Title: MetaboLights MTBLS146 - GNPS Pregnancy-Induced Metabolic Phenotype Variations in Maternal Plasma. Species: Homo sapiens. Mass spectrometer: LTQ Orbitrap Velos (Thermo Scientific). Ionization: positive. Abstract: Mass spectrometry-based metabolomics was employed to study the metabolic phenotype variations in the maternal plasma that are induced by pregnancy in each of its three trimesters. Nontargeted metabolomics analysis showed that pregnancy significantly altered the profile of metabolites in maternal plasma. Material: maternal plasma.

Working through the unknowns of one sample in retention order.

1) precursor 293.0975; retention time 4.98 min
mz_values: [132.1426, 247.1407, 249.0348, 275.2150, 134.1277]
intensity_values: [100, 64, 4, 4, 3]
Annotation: Ion formula probably C10H17N2O8+. This ion alone may not settle the call. Much of the strong signal is not assigned to this ion.

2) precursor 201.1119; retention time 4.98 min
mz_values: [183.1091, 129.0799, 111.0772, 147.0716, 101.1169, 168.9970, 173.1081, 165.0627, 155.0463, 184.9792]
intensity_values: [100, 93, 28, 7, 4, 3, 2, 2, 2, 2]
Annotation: Ion formula probably C10H17O4+. This scan alone may not settle the call. Much of the strong signal is not assigned to this ion.

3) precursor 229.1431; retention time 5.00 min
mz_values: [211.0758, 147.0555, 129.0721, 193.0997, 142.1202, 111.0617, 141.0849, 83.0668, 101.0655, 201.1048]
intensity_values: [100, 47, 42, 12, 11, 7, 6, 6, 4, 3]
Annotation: Composition C12H21O4+; not identified further. This scan alone may not settle the call. Much of the strong signal is not assigned to this ion.

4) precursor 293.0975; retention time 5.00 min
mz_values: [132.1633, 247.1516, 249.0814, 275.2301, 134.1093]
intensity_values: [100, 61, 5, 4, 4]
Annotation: Ion formula probably C10H17N2O8+. This ion alone may not settle the call. Much of the strong signal is not assigned to this ion.

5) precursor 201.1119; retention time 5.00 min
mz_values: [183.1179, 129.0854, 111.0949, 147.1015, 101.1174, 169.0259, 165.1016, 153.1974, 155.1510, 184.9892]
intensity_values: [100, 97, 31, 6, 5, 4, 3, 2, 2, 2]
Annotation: Ion formula probably C10H17O4+. This scan alone may not settle the call. Much of the strong signal is not assigned to this ion.

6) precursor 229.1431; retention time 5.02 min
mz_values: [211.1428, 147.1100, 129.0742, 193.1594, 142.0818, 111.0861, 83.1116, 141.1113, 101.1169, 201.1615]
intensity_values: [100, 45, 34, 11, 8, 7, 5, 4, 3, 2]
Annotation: Ion formula probably C12H21O4+. This scan alone may not settle the call. Much of the strong signal is not assigned to this ion.

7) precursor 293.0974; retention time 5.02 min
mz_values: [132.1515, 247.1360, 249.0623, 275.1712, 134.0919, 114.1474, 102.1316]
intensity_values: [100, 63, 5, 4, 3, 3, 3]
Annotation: Ion formula probably C10H17N2O8+. This ion alone may not settle the call. Much of the strong signal is not assigned to this ion.

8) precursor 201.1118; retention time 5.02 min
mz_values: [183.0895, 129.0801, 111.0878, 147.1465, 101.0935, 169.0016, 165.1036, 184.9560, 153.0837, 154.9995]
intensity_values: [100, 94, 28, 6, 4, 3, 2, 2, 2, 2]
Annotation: Ion formula probably C10H17O4+. This scan alone may not settle the call. Much of the strong signal is not assigned to this ion.

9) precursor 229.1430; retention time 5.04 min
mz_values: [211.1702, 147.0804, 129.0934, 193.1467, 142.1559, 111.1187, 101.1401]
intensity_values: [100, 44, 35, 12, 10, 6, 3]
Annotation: Ion formula probably C12H21O4+. This scan alone may not settle the call. Much of the strong signal is not assigned to this ion.

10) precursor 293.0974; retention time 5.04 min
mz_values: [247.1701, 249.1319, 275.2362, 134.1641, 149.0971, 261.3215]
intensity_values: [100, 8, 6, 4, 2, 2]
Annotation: Ion formula probably C10H17N2O8+. This ion alone may not settle the call. Much of the strong signal is not assigned to this ion.

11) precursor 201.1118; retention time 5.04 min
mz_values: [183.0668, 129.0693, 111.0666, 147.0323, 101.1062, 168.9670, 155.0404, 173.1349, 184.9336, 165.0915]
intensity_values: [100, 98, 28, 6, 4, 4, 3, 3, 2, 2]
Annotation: Ion formula probably C10H17O4+. This scan alone may not settle the call.

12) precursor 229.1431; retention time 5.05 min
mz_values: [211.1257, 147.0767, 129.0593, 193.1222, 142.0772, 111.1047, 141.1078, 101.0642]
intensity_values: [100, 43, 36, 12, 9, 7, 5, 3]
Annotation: Ion formula probably C12H21O4+. Much of the strong signal is not assigned to this ion.

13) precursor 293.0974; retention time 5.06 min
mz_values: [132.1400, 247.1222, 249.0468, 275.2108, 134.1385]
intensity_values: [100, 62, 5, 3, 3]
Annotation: Ion formula probably C10H17N2O8+. This ion alone may not settle the call. Much of the strong signal is not assigned to this ion.

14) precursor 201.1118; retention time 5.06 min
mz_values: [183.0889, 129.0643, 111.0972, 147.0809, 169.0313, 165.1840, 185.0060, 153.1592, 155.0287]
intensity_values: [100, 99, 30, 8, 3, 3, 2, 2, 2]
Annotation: Ion formula probably C10H17O4+. This scan alone may not settle the call. Much of the strong signal is not assigned to this ion.

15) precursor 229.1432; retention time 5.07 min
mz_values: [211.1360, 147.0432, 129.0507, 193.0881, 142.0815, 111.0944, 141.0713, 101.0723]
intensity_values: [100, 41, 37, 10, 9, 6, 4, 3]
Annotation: Ion formula probably C12H21O4+. This scan alone may not settle the call.

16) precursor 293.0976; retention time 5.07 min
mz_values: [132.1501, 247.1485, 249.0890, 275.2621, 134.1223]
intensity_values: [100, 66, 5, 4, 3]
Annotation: Ion formula probably C10H17N2O8+. This ion alone may not settle the call. Much of the strong signal is not assigned to this ion.

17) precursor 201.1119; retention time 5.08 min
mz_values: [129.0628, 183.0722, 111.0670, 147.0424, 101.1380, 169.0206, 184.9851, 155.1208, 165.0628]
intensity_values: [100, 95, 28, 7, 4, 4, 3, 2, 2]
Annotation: Ion formula probably C10H17O4+. This scan alone may not settle the call. Much of the strong signal is not assigned to this ion.

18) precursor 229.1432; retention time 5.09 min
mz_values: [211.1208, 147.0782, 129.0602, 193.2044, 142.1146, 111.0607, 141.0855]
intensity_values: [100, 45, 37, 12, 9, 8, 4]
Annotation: Ion formula probably C12H21O4+. This scan alone may not settle the call. Much of the strong signal is not assigned to this ion.

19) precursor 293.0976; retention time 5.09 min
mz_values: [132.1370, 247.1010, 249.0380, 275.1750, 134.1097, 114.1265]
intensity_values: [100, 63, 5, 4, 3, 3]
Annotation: Ion formula probably C10H17N2O8+. This ion alone may not settle the call. Much of the strong signal is not assigned to this ion.
